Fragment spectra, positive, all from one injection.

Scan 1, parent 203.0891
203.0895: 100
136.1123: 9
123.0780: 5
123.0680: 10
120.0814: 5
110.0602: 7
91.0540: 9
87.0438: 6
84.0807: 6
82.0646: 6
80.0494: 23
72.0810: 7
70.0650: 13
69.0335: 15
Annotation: Low-mass fragments fit 110.0602 C6H8NO+, 91.0540 C7H7+, 84.0807 C5H10N+, 80.0494 C5H6N+, 72.0810 C4H10N+, 70.0650 C4H8N+. Possible markers: 91.0540 (benzyl or tropylium), 84.0807 (lysine or pipecolate immonium), 70.0650 (proline immonium). Formula: undetermined. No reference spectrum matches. Eluted at 61 s.

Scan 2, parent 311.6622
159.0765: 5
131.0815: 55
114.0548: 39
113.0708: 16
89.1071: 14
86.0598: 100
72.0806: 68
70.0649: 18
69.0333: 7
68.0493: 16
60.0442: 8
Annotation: Low-mass fragments fit 89.1071 C4H13N2+, 86.0598 C4H8NO+, 72.0806 C4H10N+, 70.0649 C4H8N+, 69.0333 C4H5O+, 68.0493 C4H6N+, 60.0442 C2H6NO+. Possible markers: 70.0649 (proline immonium). Formula: undetermined. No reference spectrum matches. Eluted at 62 s.

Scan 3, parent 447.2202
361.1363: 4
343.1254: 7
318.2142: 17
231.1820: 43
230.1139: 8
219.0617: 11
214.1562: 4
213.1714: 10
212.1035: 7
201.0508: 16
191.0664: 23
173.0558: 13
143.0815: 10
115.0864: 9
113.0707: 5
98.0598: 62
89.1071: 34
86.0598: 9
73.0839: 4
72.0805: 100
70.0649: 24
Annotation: Low-mass fragments fit 173.0558 C6H9N2O4+, 143.0815 C6H11N2O2+, 115.0864 C5H11N2O+, 113.0707 C5H9N2O+, 98.0598 C5H8NO+, 89.1071 C4H13N2+, 86.0598 C4H8NO+, 72.0805 C4H10N+, 70.0649 C4H8N+. Possible markers: 70.0649 (proline immonium). Candidate ion formulas, none certain: C17H31N6O8+, score 0.26. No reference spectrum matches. Eluted at 63 s.

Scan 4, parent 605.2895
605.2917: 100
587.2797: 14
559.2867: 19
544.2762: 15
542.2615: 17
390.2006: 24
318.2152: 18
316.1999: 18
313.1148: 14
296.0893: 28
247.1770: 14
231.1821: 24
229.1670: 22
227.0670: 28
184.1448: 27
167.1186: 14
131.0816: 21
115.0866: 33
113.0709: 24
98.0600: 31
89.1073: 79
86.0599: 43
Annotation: Ion C23H41N8O11+, likely [M+H]+ of C23H40N8O11; structure open. A better scan would help confirm this. Estimated probability 0.74. Eluted at 66 s.
Peaks:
- 86.0599: C4H8NO+
- 89.1073: C4H13N2+
- 98.0600: C5H8NO+
- 113.0709: C5H9N2O+
- 115.0866: C5H11N2O+
- 131.0816: C5H11N2O2+
- 167.1186: C9H15N2O+
- 184.1448: C9H18N3O+
- 231.1821: C10H23N4O2+
- 247.1770: C10H23N4O3+
- 296.0893: C13H10N7O2+
- 587.2797: C23H39N8O10+
- 605.2917: C23H41N8O11+ precursor

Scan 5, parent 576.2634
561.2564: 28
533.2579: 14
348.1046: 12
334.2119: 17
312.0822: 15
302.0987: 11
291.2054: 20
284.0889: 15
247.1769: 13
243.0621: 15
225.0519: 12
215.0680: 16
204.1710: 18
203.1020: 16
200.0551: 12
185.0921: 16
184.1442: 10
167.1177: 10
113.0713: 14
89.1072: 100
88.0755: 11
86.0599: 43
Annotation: Tentative composition C22H38N7O11+. Estimated probability 0.64. Eluted at 66 s.
Peaks:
- 86.0599: C4H8NO+
- 88.0755: C4H10NO+
- 89.1072: C4H13N2+
- 113.0713: C5H9N2O+
- 167.1177: C9H15N2O+
- 184.1442: C9H18N3O+
- 185.0921: C8H13N2O3+
- 200.0551: C8H10NO5+
- 203.1020: C8H15N2O4+
- 204.1710: C9H22N3O2+
- 215.0680: C9H7N6O+
- 247.1769: C10H23N4O3+
- 284.0889: C12H10N7O2+
- 291.2054: C15H25N5O+•
- 312.0822: C12H14N3O7+
- 334.2119: C18H28N3O3+
- 348.1046: C12H18N3O9+
- 533.2579: C21H37N6O10+
Chance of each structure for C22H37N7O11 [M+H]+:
- Foroxymithine, CC(=O)NC(CCCN(O)C=O)C(=O)NC(CO)C(=O)N(O)CCCC1N=C(O)C(CCCN(O)C=O)N=C1O: 38%
- none of these: 62%

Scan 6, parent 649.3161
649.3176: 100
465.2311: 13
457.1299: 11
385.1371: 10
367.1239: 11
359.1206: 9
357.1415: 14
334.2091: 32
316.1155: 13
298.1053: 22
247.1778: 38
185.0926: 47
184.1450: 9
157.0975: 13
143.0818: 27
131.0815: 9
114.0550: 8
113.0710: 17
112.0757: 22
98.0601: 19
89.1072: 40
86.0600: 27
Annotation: Low-mass fragments fit 157.0975 C7H13N2O2+, 143.0818 C6H11N2O2+, 131.0815 C5H11N2O2+, 114.0550 C5H8NO2+, 113.0710 C5H9N2O+, 112.0757 C6H10NO+, 98.0601 C5H8NO+, 89.1072 C4H13N2+, 86.0600 C4H8NO+. Formula: undetermined. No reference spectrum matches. Eluted at 67 s.

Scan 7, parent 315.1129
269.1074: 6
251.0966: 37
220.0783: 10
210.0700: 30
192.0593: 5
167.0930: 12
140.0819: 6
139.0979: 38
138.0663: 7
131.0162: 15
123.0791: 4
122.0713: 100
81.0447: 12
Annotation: Tentative composition C12H19N4O4S+. Estimated probability 0.64. Eluted at 68 s.
Peaks:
- 81.0447: C4H5N2+
- 122.0713: C6H8N3+
- 131.0162: C5H7O2S+
- 138.0663: C6H8N3O+
- 139.0979: C6H11N4+
- 140.0819: C6H10N3O+
- 167.0930: C7H11N4O+
- 192.0593: C9H10N3S+
- 210.0700: C9H12N3OS+
- 220.0783: C10H12N4S+•
- 251.0966: C11H15N4OS+
- 269.1074: C11H17N4O2S+
Chance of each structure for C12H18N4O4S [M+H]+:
- CC(=C(CCO)S(=O)O)N(C=O)Cc1cnc(C)nc1N: 12%
- none of these: 88%

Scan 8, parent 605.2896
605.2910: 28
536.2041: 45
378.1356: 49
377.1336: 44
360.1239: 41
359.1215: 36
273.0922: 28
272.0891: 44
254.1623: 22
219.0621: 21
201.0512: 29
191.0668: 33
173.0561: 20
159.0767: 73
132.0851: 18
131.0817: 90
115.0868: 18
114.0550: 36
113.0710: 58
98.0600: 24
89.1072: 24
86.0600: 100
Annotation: Ion C23H41N8O11+, likely [M+H]+ of C23H40N8O11; structure open. Estimated probability 0.84. Eluted at 72 s.
Peaks:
- 86.0600: C4H8NO+
- 89.1072: C4H13N2+
- 98.0600: C5H8NO+
- 113.0710: C5H9N2O+
- 114.0550: C5H8NO2+
- 115.0868: C5H11N2O+
- 131.0817: C5H11N2O2+
- 159.0767: C6H11N2O3+
- 254.1623: C13H22N2O3+•
- 272.0891: C11H10N7O2+
- 273.0922: C7H17N2O9+
- 359.1215: C15H21NO9+•
- 378.1356: C11H20N7O8+
- 605.2910: C23H41N8O11+ precursor

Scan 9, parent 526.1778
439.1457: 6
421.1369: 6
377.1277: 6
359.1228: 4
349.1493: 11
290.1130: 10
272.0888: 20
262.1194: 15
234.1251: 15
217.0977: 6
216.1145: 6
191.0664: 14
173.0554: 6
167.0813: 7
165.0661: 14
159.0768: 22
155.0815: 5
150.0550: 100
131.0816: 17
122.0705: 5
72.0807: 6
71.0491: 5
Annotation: Low-mass fragments fit 173.0554 C6H9N2O4+, 167.0813 C8H11N2O2+, 159.0768 C6H11N2O3+, 131.0816 C5H11N2O2+, 72.0807 C4H10N+, 71.0491 C4H7O+. Candidate ion formulas, none certain: C28H29N3NaO4S+, score 0.10. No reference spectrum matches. Eluted at 74 s.

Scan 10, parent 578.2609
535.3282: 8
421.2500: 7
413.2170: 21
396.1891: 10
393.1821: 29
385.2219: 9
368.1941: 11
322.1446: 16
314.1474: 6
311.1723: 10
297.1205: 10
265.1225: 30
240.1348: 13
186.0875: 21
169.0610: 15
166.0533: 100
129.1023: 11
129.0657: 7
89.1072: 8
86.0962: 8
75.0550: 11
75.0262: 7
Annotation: Low-mass fragments fit 169.0610 C7H9N2O3+, 129.1023 C6H13N2O+, 129.0657 C5H9N2O2+, 89.1072 C4H13N2+, 86.0962 C5H12N+, 75.0550 C2H7N2O+. Formula: undetermined. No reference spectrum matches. Eluted at 79 s.

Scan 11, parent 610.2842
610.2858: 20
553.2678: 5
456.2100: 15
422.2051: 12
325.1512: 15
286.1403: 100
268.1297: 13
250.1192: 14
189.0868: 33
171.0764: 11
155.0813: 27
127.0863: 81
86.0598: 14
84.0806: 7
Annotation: Tentatively NCC(=O)N1CCCC1C(=O)N1CC(O)CC1C(=O)NCC(=O)N1CCCC1C(=O)N1CC(O)CC1C(=O)NCC(=O)O or a related isomer (C26H39N7O10, [M+H]+). Estimated probability 0.62. Eluted at 80 s.
Peaks:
- 84.0806: C5H10N+
- 86.0598: C4H8NO+
- 127.0863: C6H11N2O+
- 155.0813: C7H11N2O2+
- 171.0764: C7H11N2O3+
- 189.0868: C7H13N2O4+
- 250.1192: C12H16N3O3+
- 325.1512: C14H21N4O5+
- 422.2051: C21H30N2O7+•
- 456.2100: C19H30N5O8+
- 610.2858: C26H40N7O10+ precursor
Chance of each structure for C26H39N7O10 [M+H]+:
- NCC(=O)N1CCCC1C(=O)N1CC(O)CC1C(=O)NCC(=O)N1CCCC1C(=O)N1CC(O)CC1C(=O)NCC(=O)O: 62%
- none of these: 38%

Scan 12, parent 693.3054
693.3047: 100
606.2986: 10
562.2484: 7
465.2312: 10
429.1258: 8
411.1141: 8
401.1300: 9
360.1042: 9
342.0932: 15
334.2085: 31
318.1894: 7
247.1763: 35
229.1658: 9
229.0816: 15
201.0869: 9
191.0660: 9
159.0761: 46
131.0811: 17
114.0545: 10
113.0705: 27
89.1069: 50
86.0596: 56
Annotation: Low-mass fragments fit 159.0761 C6H11N2O3+, 131.0811 C5H11N2O2+, 114.0545 C5H8NO2+, 113.0705 C5H9N2O+, 89.1069 C4H13N2+, 86.0596 C4H8NO+. Formula: undetermined. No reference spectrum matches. Eluted at 81 s.

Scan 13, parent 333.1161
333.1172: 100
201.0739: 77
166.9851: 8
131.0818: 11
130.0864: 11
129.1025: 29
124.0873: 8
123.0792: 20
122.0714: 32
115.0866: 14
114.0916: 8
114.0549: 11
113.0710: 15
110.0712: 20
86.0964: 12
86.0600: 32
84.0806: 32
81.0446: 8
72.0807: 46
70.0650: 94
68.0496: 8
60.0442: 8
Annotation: Tentative composition C13H18N4NaO5+. This ion alone may not settle the call. Estimated probability 0.61. Eluted at 82 s.
Peaks:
- 60.0442: C2H6NO+
- 68.0496: C4H6N+
- 70.0650: C4H8N+
- 72.0807: C4H10N+
- 81.0446: C4H5N2+
- 84.0806: C5H10N+
- 86.0600: C4H8NO+
- 86.0964: C5H12N+
- 110.0712: C5H8N3+
- 113.0710: C5H9N2O+
- 114.0549: C5H8NO2+
- 114.0916: C6H12NO+
- 115.0866: C5H11N2O+
- 122.0714: C6H8N3+
- 123.0792: C6H9N3+•
- 124.0873: C6H10N3+
- 129.1025: C6H13N2O+
- 130.0864: C6H12NO2+
- 131.0818: C5H11N2O2+
- 333.1172: C13H18N4NaO5+ precursor

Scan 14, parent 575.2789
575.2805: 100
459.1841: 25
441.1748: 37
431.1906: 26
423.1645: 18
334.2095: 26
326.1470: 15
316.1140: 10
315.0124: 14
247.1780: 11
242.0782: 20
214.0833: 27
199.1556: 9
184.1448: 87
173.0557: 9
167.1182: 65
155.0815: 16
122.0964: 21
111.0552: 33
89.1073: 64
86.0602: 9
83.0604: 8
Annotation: Ion C22H39N8O10+, likely [M+H]+ of C22H38N8O10; structure open. A better scan would help confirm this. Estimated probability 0.72. Eluted at 87 s.
Peaks:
- 83.0604: C4H7N2+
- 86.0602: C4H8NO+
- 89.1073: C4H13N2+
- 111.0552: C5H7N2O+
- 122.0964: C8H12N+
- 155.0815: C7H11N2O2+
- 167.1182: C9H15N2O+
- 173.0557: C6H9N2O4+
- 184.1448: C9H18N3O+
- 199.1556: C9H19N4O+
- 214.0833: C9H8N7+
- 316.1140: C12H18N3O7+
- 334.2095: C13H28N5O5+
- 459.1841: C17H27N6O9+
- 575.2805: C22H39N8O10+ precursor

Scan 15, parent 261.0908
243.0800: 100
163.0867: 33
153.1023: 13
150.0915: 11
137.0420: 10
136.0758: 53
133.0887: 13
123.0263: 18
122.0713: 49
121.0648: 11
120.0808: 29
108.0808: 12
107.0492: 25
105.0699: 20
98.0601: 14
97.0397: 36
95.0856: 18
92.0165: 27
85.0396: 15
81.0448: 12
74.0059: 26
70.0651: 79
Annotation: Tentatively Biotin sulfoxide, O=C(O)CCCCC1C2NC(=O)NC2C[S+]1[O-] or a related isomer (C10H16N2O4S, [M+H]+). Class: Biotin and derivatives. Estimated probability 0.50. Eluted at 88 s.
Peaks:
- 70.0651: C4H8N+
- 74.0059: C2H4NS+
- 81.0448: C4H5N2+
- 85.0396: C3H5N2O+
- 92.0165: C2H6NOS+
- 95.0856: C7H11+
- 97.0397: C4H5N2O+
- 98.0601: C5H8NO+
- 105.0699: C8H9+
- 107.0492: C7H7O+
- 108.0808: C7H10N+
- 120.0808: C8H10N+
- 121.0648: C8H9O+
- 123.0263: C7H7S+
- 136.0758: C8H10NO+
- 137.0420: C8H9S+
- 150.0915: C9H12NO+
- 153.1023: C8H13N2O+
- 163.0867: C9H11N2O+
- 243.0800: C10H15N2O3S+
Chance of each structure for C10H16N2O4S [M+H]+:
- Biotin sulfoxide, O=C(O)CCCCC1C2NC(=O)NC2C[S+]1[O-]: 16%
- none of these: 84%

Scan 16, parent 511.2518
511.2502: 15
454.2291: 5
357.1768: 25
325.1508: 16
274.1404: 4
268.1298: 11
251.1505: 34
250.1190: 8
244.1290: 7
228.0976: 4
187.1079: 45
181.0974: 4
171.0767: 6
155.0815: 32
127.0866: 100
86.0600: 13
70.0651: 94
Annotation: Tentatively CC(NC(=O)C1CCCN1C(=O)CNC(=O)C1CC(O)CN1C(=O)C1CCCN1C(=O)CN)C(=O)O or a related isomer (C22H34N6O8, [M+H]+). Class: Polypeptides. Estimated probability 0.63. Eluted at 89 s.
Peaks:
- 70.0651: C4H8N+
- 86.0600: C4H8NO+
- 127.0866: C6H11N2O+
- 155.0815: C7H11N2O2+
- 171.0767: C7H11N2O3+
- 181.0974: C9H13N2O2+
- 187.1079: C8H15N2O3+
- 228.0976: C9H14N3O4+
- 244.1290: C10H18N3O4+
- 250.1190: C12H16N3O3+
- 251.1505: C12H19N4O2+
- 268.1298: C12H18N3O4+
- 274.1404: C11H20N3O5+
- 325.1508: C14H21N4O5+
- 357.1768: C15H25N4O6+
- 454.2291: C20H32N5O7+
- 511.2502: C22H35N6O8+ precursor
Chance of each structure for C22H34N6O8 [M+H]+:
- CC(NC(=O)C1CCCN1C(=O)CNC(=O)C1CC(O)CN1C(=O)C1CCCN1C(=O)CN)C(=O)O: 63%
- none of these: 37%

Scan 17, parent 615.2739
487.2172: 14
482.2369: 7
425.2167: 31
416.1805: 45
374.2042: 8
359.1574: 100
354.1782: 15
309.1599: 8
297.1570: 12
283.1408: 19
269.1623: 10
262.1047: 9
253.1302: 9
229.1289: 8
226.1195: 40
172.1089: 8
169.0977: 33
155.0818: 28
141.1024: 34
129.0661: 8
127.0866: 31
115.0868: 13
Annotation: Tentative composition C24H39N8O11+. Estimated probability 0.56. Eluted at 89 s.
Peaks:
- 115.0868: C5H11N2O+
- 127.0866: C6H11N2O+
- 129.0661: C5H9N2O2+
- 141.1024: C7H13N2O+
- 155.0818: C7H11N2O2+
- 169.0977: C8H13N2O2+
- 172.1089: C7H14N3O2+
- 226.1195: C10H16N3O3+
- 229.1289: C9H17N4O3+
- 253.1302: C11H17N4O3+
- 262.1047: C10H12N7O2+
- 269.1623: C14H23NO4+•
- 297.1570: C14H17N8+
- 309.1599: C19H21N2O2+
- 354.1782: C15H24N5O5+
- 374.2042: C15H28N5O6+
- 482.2369: C20H32N7O7+

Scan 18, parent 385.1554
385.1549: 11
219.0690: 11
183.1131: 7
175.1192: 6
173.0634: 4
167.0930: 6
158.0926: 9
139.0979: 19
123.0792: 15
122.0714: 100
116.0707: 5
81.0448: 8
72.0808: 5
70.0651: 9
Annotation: Low-mass fragments fit 167.0930 C7H11N4O+, 158.0926 C6H12N3O2+, 139.0979 C6H11N4+, 122.0714 C6H8N3+, 116.0707 C5H10NO2+, 81.0448 C4H5N2+, 70.0651 C4H8N+. Candidate ion formulas, none certain: C16H25N4O5S+, score 0.15. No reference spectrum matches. Eluted at 91 s.

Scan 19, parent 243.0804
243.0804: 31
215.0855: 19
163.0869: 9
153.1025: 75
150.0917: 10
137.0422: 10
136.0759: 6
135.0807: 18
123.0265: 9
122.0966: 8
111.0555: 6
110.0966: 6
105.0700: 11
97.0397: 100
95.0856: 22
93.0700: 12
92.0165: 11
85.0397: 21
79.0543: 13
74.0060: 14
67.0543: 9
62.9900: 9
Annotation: Neutral losses: CO to 215.0855. Candidate ion formulas, none certain: C10H15N2O3S+, score 0.85. The first would be C10H14N2O3S as [M+H]+. Under C10H15N2O3S+: peaks explained: 215.0855 C9H15N2O2S+, 163.0869 C9H11N2O+, 153.1025 C8H13N2O+, 150.0917 C9H12NO+, 137.0422 C8H9S+, 136.0759 C8H10NO+, 135.0807 C9H11O+, 123.0265 C7H7S+, 122.0966 C8H12N+, 111.0555 C5H7N2O+, 110.0966 C7H12N+, 105.0700 C8H9+, 97.0397 C4H5N2O+, 95.0856 C7H11+, 93.0700 C7H9+, 92.0165 C2H6NOS+, 85.0397 C3H5N2O+, 79.0543 C6H7+, 74.0060 C2H4NS+, 67.0543 C5H7+, 62.9900 CH3OS+. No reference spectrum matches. Eluted at 92 s.

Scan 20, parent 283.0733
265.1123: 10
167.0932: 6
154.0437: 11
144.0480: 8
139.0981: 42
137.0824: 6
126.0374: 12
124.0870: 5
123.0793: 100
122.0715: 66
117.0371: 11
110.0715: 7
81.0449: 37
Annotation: The ion is C10H16N2NaO4S+. This ion alone may not settle the call. Eluted at 92 s.

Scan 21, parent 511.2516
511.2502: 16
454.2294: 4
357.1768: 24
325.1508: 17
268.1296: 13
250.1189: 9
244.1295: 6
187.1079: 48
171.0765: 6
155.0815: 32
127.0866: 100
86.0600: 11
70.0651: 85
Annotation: Tentatively CC(NC(=O)C1CCCN1C(=O)CNC(=O)C1CC(O)CN1C(=O)C1CCCN1C(=O)CN)C(=O)O or a related isomer (C22H34N6O8, [M+H]+). Estimated probability 0.65. Eluted at 93 s.
Peaks:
- 70.0651: C4H8N+
- 86.0600: C4H8NO+
- 127.0866: C6H11N2O+
- 155.0815: C7H11N2O2+
- 171.0765: C7H11N2O3+
- 187.1079: C8H15N2O3+
- 244.1295: C10H18N3O4+
- 250.1189: C12H16N3O3+
- 268.1296: C12H18N3O4+
- 325.1508: C14H21N4O5+
- 357.1768: C15H25N4O6+
- 454.2294: C20H32N5O7+
- 511.2502: C22H35N6O8+ precursor
Chance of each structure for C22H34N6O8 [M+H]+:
- CC(NC(=O)C1CCCN1C(=O)CNC(=O)C1CC(O)CN1C(=O)C1CCCN1C(=O)CN)C(=O)O: 65%
- none of these: 35%

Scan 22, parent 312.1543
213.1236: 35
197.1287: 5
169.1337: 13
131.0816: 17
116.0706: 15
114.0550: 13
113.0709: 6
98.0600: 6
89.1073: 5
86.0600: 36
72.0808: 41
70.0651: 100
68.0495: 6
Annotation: Low-mass fragments fit 169.1337 C9H17N2O+, 131.0816 C5H11N2O2+, 116.0706 C5H10NO2+, 114.0550 C5H8NO2+, 113.0709 C5H9N2O+, 98.0600 C5H8NO+, 86.0600 C4H8NO+, 72.0808 C4H10N+, 70.0651 C4H8N+, 68.0495 C4H6N+. Possible markers: 70.0651 (proline immonium). Formula: undetermined. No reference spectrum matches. Eluted at 95 s.

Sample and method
Species: Burkholderia
Instrument: Orbitrap ID-X
Sample metadata: method: Orbitrap ID-X LC-MS/MS; medium: M9; extract: XAD resin
Title: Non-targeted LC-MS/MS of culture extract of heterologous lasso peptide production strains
